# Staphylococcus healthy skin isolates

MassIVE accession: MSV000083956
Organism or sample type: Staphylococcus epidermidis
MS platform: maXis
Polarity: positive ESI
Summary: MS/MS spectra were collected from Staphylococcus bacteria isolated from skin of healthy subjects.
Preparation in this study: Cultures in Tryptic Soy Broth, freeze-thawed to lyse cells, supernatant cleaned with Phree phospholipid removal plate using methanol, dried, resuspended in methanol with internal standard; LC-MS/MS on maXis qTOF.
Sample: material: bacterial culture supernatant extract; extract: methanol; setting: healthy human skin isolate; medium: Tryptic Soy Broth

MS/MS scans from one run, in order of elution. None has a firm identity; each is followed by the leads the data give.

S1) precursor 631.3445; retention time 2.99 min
> 30 % at m/z 330.2014 631.3423 [precursor].
5–30 % at m/z 155.0830 [C7H11N2O2+] 183.1500 [C10H19N2O+] 211.1439 [C11H19N2O2+] 245.1280 [C14H17N2O2+] 284.1401 302.1487 399.2011 431.2277.
Ion C31H47N6O8+, likely [M+H]+ of C31H46N6O8; structure open. Class: Polypeptides.

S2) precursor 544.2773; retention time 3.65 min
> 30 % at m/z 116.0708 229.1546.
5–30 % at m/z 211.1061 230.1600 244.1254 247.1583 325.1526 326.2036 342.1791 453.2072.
Low-mass fragments fit 116.0708 C5H10NO2+.

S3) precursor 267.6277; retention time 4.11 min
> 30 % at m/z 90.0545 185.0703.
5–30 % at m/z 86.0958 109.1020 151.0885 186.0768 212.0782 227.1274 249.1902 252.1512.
Unassigned.

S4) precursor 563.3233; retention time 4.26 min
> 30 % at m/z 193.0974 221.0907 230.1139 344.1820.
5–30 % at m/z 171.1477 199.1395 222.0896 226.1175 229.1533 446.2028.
Not annotated.

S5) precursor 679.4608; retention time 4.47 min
> 30 % at m/z 351.2268.
5–30 % at m/z 120.0763 [C3H10N3O2+] 169.0204 215.1243 229.1136 229.1539 352.2049 352.2342 353.2310 383.2080.
Tentative composition C34H64N4NaO8+. Another ion of the same compound would help confirm this.

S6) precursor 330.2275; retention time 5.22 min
> 30 % at m/z 130.0510 [C5H8NO3+] 148.0594 [C5H10NO4+ loss of C12H22O] 149.0642 183.1794 312.2132 [C17H30NO4+ loss of H2O] 330.2237 [precursor].
5–30 % at m/z 95.0908 148.0251 [C4H6NO5+ loss of C13H26] 279.2324 313.2169.
[M+H]+ of C17H31NO5; a weak lead is glutamate dodecanoic acid, CCCCCCCCCCCC(=O)NC(CCC(=O)O)C(=O)O or something close to it. Class: Carboxylic acids and derivatives.
Candidates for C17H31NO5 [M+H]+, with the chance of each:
  glutamate dodecanoic acid, CCCCCCCCCCCC(=O)NC(CCC(=O)O)C(=O)O, p=0.52
  4-amino-5-dodecanoyloxy-5-oxopentanoic acid, CCCCCCCCCCCC(=O)OC(=O)C(N)CCC(=O)O, p=0.04
  2-(dodecanoylamino)-4-methoxy-4-oxobutanoic acid, CCCCCCCCCCCC(=O)NC(CC(=O)OC)C(=O)O, p=0.04
  other, p=0.40

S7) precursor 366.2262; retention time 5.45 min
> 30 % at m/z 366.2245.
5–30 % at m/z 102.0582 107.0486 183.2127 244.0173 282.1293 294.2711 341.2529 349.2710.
Ion formula C18H33NNaO5+; adduct and structure open. Another ion of the same compound would help confirm this.

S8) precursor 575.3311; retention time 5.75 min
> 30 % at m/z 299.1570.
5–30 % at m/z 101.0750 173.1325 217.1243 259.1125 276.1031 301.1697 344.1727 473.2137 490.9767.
Tentative composition C34H48NaO6+. Another ion of the same compound would help confirm this. Some main peaks are unassigned, so the spectrum may be mixed.

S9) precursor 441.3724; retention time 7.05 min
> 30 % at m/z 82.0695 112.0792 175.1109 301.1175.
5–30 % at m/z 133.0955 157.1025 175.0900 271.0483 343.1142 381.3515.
Losses from the precursor: C2H4O2 to 381.3515. Low-mass fragments fit 133.0955 C5H13N2O2+.

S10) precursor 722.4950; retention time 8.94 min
> 30 % at m/z 495.2666 [C30H40O4P+] 663.4533 [C42H64O4P+ loss of C2H5NO] 664.4591.
5–30 % at m/z 383.1414 439.2045 [C26H32O4P+] 440.2124 551.3208 552.3338 607.3893 [C38H56O4P+ loss of C6H13NO] 685.4365.
Tentative composition C44H69NO5P+.

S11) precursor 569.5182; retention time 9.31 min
> 30 % at m/z 299.2614 327.2863 [C20H39O3+] 551.5070 [C35H67O4+ loss of H2O] 552.5109.
5–30 % at m/z 226.1192 272.2534 300.2443 300.2766 328.2992 553.4834 [C34H65O5+ loss of CH4].
Ion formula C35H69O5+; adduct and structure open. Class: Glycerolipids. This scan alone may not settle the call.
